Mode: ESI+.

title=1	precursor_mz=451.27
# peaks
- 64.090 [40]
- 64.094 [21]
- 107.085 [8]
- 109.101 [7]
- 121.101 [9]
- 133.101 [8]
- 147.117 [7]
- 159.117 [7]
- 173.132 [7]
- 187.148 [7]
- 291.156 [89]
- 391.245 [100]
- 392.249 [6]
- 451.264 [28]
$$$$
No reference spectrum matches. Formula: undetermined. By mass alone: 159.117 C12H15+, 147.117 C11H15+, 109.101 C8H13+, 107.085 C8H11+. Observed at 4.3 min.

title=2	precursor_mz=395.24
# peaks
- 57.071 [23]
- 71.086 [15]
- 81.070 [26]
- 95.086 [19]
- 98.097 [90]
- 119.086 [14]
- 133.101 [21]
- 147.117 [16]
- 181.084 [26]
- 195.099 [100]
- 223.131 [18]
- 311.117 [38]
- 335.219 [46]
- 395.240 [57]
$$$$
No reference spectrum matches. Formula: undetermined. By mass alone: 147.117 C11H15+, 119.086 C9H11+, 98.097 C6H12N+, 95.086 C7H11+, 81.070 C6H9+, 71.086 C5H11+, 57.071 C4H9+. Observed at 4.5 min.

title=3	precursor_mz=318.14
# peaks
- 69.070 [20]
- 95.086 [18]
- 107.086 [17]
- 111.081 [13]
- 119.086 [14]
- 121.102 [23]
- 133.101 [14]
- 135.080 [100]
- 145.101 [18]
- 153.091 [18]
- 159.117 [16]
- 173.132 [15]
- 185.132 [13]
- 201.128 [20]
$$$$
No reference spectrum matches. Formula: undetermined. By mass alone: 111.081 C7H11O+, 107.086 C8H11+, 95.086 C7H11+, 69.070 C5H9+. Observed at 4.2 min.

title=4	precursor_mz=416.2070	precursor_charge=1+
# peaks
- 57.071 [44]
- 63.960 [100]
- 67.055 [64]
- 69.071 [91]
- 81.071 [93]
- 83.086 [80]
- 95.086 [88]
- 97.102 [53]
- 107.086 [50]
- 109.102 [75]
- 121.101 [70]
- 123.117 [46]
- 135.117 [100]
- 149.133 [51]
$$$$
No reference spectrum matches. Formula: undetermined. By mass alone: 149.133 C11H17+, 123.117 C9H15+, 109.102 C8H13+, 107.086 C8H11+, 97.102 C7H13+, 95.086 C7H11+, 83.086 C6H11+, 81.071 C6H9+, 69.071 C5H9+, 67.055 C5H7+, 57.071 C4H9+. Observed at 4.5 min.

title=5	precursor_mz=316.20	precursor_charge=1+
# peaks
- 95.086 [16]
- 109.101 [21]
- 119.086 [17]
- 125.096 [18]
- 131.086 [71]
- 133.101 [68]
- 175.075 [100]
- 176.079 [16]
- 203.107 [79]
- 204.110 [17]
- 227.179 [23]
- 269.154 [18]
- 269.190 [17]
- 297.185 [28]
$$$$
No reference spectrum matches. Formula: undetermined. By mass alone: 131.086 C10H11+, 125.096 C8H13O+, 119.086 C9H11+, 109.101 C8H13+, 95.086 C7H11+. Observed at 4.5 min.

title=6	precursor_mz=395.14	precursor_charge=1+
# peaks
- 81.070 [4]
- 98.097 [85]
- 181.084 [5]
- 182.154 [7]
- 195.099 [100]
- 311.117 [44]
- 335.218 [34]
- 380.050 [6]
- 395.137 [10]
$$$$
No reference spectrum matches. Formula: undetermined. By mass alone: 98.097 C6H12N+. Observed at 4.5 min.

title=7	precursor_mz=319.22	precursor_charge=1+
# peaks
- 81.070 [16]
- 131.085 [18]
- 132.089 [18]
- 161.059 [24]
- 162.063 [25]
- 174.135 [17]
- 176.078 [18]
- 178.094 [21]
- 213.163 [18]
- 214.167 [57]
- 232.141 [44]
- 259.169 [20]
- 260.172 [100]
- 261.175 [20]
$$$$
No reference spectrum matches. Formula: undetermined. By mass alone: 174.135 C6H16N5O+, 131.085 C10H11+, 81.070 C6H9+. Observed at 4.5 min.

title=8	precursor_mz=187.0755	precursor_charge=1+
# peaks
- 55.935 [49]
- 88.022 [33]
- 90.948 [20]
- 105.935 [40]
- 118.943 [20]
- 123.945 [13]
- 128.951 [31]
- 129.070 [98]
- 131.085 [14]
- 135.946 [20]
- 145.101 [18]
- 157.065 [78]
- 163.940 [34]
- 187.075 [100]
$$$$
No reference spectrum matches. Formula: undetermined. By mass alone: 131.085 C10H11+, 129.070 C10H9+. Observed at 4.3 min.

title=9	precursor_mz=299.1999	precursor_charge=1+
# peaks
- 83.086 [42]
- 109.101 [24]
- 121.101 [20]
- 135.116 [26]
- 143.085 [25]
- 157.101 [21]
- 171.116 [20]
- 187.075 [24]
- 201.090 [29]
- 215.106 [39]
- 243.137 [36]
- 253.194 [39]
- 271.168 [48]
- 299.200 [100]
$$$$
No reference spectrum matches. Formula: undetermined. By mass alone: 171.116 C13H15+, 157.101 C12H13+, 143.085 C11H11+, 109.101 C8H13+, 83.086 C6H11+. Observed at 4.6 min.

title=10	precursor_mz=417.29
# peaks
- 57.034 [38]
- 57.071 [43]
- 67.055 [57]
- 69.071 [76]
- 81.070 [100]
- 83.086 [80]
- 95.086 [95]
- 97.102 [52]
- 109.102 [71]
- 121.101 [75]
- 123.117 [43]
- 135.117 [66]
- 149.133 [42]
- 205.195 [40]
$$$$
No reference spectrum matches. Formula: undetermined. By mass alone: 149.133 C11H17+, 123.117 C9H15+, 109.102 C8H13+, 97.102 C7H13+, 95.086 C7H11+, 83.086 C6H11+, 81.070 C6H9+, 69.071 C5H9+, 67.055 C5H7+, 57.071 C4H9+, 57.034 C3H5O+. Observed at 4.5 min.

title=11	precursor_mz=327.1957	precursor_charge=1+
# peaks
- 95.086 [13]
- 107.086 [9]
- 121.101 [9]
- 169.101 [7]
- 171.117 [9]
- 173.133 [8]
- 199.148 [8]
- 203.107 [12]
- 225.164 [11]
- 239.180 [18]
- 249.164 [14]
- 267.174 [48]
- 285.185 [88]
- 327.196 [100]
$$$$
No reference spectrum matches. Formula: undetermined. By mass alone: 173.133 C13H17+, 171.117 C13H15+, 169.101 C13H13+, 107.086 C8H11+, 95.086 C7H11+. Observed at 4.5 min.

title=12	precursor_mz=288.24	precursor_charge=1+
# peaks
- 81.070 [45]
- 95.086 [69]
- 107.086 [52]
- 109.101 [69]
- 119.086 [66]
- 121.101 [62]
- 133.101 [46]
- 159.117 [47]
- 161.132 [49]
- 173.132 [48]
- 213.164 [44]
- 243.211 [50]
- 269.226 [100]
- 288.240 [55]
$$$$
Ion formula probably C20H31O+. What was isolated is the M+1 isotope of that ion. Confidence 0.55. Observed at 4.6 min.

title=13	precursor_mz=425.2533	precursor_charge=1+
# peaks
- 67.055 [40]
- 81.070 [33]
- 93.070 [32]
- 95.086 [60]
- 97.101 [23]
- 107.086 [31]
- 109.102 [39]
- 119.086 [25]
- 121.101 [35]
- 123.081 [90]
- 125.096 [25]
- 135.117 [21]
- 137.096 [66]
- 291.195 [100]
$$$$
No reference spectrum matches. Formula: undetermined. By mass alone: 125.096 C8H13O+, 123.081 C8H11O+, 119.086 C9H11+, 109.102 C8H13+, 107.086 C8H11+, 97.101 C7H13+, 95.086 C7H11+, 93.070 C7H9+, 81.070 C6H9+, 67.055 C5H7+. Observed at 4.4 min.

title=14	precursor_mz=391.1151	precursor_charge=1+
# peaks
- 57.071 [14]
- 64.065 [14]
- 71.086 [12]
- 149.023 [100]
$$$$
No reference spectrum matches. Formula: undetermined. By mass alone: 71.086 C5H11+, 57.071 C4H9+. Observed at 4.3 min.

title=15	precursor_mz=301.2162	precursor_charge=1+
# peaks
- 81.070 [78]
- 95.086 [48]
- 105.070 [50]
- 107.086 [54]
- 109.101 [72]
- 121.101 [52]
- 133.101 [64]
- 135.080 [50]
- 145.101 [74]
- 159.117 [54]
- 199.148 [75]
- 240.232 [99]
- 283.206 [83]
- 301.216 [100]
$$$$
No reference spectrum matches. Formula: undetermined. By mass alone: 159.117 C12H15+, 145.101 C11H13+, 109.101 C8H13+, 107.086 C8H11+, 105.070 C8H9+, 95.086 C7H11+, 81.070 C6H9+. Observed at 4.4 min.

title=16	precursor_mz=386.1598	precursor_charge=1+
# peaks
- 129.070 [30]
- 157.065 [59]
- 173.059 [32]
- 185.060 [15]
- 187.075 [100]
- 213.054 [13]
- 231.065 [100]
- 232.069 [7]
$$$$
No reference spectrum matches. Formula: undetermined. By mass alone: 129.070 C10H9+. Observed at 4.3 min.

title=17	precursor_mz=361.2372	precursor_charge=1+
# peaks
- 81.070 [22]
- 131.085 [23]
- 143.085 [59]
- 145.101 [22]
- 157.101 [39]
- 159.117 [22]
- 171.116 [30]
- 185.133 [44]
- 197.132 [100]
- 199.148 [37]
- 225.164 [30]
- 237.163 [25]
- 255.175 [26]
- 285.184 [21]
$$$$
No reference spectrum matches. Formula: undetermined. By mass alone: 159.117 C12H15+, 157.101 C12H13+, 145.101 C11H13+, 143.085 C11H11+, 131.085 C10H11+, 81.070 C6H9+. Observed at 4.2 min.

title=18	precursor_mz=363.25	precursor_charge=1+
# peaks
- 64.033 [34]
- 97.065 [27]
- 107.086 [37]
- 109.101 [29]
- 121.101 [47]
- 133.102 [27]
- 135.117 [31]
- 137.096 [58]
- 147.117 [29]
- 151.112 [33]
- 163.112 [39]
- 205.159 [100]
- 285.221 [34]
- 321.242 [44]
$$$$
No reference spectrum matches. Formula: undetermined. By mass alone: 147.117 C11H15+, 109.101 C8H13+, 107.086 C8H11+, 97.065 C6H9O+. Observed at 4.4 min.

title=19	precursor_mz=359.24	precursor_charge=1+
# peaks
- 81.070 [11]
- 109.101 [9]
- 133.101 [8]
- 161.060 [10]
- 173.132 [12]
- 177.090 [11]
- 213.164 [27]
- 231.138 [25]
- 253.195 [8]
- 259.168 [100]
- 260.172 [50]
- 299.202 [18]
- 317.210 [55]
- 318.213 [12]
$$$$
Ion formula probably C22H32NO3+. What was isolated is the M+1 isotope of that ion. Observed at 4.6 min.

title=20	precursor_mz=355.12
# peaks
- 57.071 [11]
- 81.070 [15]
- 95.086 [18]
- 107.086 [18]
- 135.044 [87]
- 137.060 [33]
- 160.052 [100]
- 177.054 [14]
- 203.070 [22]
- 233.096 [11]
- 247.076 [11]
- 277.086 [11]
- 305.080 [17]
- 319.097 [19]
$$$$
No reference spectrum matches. Formula: undetermined. By mass alone: 107.086 C8H11+, 95.086 C7H11+, 81.070 C6H9+, 57.071 C4H9+. Observed at 4.3 min.

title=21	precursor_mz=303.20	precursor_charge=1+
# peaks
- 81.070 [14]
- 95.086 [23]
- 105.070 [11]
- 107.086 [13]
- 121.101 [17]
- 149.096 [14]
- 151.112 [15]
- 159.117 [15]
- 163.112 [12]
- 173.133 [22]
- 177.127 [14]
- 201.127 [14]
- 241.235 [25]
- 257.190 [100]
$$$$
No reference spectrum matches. Formula: undetermined. By mass alone: 95.086 C7H11+, 81.070 C6H9+. Observed at 4.3 min.

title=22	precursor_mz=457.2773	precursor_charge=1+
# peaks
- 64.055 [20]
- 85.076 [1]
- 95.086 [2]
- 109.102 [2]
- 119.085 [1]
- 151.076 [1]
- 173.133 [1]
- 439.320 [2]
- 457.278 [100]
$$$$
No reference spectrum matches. Formula: undetermined. By mass alone: 173.133 C13H17+, 151.076 C9H11O2+, 119.085 C9H11+, 109.102 C8H13+, 95.086 C7H11+, 85.076 C4H9N2+. Observed at 4.5 min.

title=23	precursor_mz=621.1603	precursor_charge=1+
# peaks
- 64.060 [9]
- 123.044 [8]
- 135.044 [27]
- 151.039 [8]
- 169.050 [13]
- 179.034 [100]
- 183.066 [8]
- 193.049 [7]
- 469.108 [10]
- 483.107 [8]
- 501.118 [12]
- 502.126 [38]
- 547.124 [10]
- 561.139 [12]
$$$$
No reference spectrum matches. Formula: undetermined. By mass alone: 123.044 C7H7O2+. Observed at 4.3 min.

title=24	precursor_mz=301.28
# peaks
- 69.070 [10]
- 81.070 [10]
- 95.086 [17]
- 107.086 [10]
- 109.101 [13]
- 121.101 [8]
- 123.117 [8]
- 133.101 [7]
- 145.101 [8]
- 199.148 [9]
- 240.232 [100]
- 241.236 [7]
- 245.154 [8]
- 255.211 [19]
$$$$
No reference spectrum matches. Formula: undetermined. By mass alone: 95.086 C7H11+, 81.070 C6H9+, 69.070 C5H9+. Observed at 4.3 min.

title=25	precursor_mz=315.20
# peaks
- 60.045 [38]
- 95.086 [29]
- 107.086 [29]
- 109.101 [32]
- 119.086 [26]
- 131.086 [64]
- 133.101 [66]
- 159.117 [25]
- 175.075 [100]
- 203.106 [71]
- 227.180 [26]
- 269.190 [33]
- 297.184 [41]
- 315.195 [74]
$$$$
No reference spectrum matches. Formula: undetermined. By mass alone: 109.101 C8H13+, 107.086 C8H11+, 95.086 C7H11+, 60.045 C2H6NO+. Observed at 4.5 min.

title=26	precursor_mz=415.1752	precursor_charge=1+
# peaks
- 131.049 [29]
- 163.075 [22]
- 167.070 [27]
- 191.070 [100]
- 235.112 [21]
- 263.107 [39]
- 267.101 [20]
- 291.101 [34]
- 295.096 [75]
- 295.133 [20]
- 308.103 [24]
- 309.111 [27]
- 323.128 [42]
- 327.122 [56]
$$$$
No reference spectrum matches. Formula: undetermined. Observed at 4.3 min.

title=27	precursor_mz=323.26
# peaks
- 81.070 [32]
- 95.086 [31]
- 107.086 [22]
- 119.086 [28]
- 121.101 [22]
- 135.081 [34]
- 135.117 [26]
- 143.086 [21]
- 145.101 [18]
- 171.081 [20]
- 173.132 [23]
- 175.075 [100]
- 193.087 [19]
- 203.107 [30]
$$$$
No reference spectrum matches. Formula: undetermined. By mass alone: 135.081 C9H11O+, 119.086 C9H11+, 107.086 C8H11+, 95.086 C7H11+, 81.070 C6H9+. Observed at 4.3 min.

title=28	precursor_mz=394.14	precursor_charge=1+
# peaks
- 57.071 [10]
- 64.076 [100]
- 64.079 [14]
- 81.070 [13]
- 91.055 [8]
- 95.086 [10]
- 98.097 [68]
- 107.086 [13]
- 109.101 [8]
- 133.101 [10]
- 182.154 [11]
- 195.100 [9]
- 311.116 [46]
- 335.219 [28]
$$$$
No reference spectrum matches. Formula: undetermined. By mass alone: 109.101 C8H13+, 107.086 C8H11+, 98.097 C6H12N+, 95.086 C7H11+, 91.055 C7H7+, 81.070 C6H9+, 57.071 C4H9+. Observed at 4.5 min.

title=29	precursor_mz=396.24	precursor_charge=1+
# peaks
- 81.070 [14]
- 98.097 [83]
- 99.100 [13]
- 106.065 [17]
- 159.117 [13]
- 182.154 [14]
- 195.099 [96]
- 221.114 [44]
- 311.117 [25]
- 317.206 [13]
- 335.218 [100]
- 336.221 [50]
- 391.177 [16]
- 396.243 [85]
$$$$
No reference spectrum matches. Formula: undetermined. By mass alone: 159.117 C12H15+, 106.065 C7H8N+, 98.097 C6H12N+, 81.070 C6H9+. Observed at 4.6 min.

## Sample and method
Source: Euphorbiaceae
Acquired on: Q-Exactive Plus
Preparation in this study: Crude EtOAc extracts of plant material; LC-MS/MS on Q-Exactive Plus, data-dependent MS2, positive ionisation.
Extract: ethyl acetate
Setting: New Caledonia
Material: plant crude extract
Method: Q-Exactive Plus, ddMS2, positive mode
Dataset: New Caledonian Euphorbiaceae part2
